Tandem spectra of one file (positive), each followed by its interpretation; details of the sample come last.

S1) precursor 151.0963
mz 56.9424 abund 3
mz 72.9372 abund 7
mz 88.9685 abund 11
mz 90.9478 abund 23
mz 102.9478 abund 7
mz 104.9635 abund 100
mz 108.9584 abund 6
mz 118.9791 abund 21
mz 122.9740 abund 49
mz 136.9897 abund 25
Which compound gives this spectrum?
C6H15O4+; most likely C6H14O4 as [M+H]+. No structure assigned. Some main peaks are unassigned, so the spectrum may be mixed. Retention time: 9.2 min.

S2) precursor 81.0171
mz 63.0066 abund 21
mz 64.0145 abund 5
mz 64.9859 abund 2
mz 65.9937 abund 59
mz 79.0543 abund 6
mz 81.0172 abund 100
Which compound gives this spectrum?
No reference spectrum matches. Formula: undetermined. Mass differences fit H2O to 63.0066. Retention time: 9.2 min.

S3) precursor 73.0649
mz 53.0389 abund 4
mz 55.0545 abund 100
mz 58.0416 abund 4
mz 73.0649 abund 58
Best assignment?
C4H9O+; most likely C4H8O as [M+H]+. No structure assigned. Likely class: Organooxygen compounds. Estimated probability 0.95. Retention time: 9.2 min.
Chance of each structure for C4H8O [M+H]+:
Butanone, CCC(C)=O, p=0.47
2-methylpropanal, CC(C)C=O, p=0.11
other, p=0.42
Assigned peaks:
73.0649 C4H9O+ (precursor)
55.0545 C4H7+ loss of H2O

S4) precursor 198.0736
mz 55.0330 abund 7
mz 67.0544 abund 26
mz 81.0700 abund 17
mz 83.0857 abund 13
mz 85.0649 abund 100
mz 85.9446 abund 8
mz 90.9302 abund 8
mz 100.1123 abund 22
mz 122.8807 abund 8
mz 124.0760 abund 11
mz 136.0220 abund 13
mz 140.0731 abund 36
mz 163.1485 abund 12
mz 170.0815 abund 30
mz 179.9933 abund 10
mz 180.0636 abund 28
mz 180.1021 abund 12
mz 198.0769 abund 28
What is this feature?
C9H12NO4+; most likely C9H11NO4 as [M+H]+. No structure assigned. Estimated probability 0.73. Retention time: 9.2 min.
Assigned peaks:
198.0769 C9H12NO4+ (precursor)
170.0815 C8H12NO3+ loss of CO
124.0760 C7H10NO+ loss of C2H2O3
85.0649 C5H9O+
83.0857 C6H11+
81.0700 C6H9+
67.0544 C5H7+

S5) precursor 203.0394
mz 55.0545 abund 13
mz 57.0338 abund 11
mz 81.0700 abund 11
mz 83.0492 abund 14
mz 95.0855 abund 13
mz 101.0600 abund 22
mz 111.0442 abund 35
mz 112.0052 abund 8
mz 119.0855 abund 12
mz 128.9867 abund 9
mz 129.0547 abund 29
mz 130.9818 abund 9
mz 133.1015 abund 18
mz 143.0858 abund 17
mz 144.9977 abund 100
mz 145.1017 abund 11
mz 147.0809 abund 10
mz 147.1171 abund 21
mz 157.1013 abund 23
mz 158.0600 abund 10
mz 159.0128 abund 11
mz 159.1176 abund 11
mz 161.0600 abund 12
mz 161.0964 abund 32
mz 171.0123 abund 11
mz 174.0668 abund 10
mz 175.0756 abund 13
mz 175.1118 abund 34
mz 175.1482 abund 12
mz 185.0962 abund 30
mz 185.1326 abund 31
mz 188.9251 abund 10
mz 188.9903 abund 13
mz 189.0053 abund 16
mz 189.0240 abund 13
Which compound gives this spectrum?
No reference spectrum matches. Formula: undetermined. Mass differences fit CH4O to 171.0123. Small ions: 111.0442 C6H7O2+, 101.0600 C5H9O2+, 81.0700 C6H9+, 57.0338 C3H5O+, 55.0545 C4H7+. Retention time: 9.2 min.

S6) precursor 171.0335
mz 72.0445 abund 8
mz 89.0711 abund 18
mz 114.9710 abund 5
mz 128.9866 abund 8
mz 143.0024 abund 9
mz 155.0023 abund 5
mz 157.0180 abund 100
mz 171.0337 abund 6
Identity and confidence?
Likely calcium adduct ion: CaC7H10NNa+. Estimated probability 0.72. Retention time: 9.2 min.

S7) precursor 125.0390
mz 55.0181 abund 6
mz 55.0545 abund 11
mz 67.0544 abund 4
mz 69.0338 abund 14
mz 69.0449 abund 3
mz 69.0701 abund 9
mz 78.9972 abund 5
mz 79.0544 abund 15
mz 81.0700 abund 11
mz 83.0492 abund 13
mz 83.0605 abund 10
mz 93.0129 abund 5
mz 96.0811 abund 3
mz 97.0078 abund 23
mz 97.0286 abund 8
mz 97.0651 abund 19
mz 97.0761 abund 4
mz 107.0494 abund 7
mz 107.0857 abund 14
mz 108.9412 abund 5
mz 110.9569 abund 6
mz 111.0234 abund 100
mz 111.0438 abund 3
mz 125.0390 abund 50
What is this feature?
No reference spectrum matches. Formula: undetermined. Mass differences fit C2H4 to 97.0078. Retention time: 9.2 min.

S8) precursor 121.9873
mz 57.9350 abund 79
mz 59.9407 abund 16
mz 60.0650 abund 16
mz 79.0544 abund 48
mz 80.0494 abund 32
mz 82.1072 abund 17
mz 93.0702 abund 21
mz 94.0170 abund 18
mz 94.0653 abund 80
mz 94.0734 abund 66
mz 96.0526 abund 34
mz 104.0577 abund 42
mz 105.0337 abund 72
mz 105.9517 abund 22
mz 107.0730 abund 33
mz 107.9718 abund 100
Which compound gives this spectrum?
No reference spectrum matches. Formula: undetermined. Retention time: 9.3 min.

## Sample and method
Acquired on: Q Exactive HF
Preparation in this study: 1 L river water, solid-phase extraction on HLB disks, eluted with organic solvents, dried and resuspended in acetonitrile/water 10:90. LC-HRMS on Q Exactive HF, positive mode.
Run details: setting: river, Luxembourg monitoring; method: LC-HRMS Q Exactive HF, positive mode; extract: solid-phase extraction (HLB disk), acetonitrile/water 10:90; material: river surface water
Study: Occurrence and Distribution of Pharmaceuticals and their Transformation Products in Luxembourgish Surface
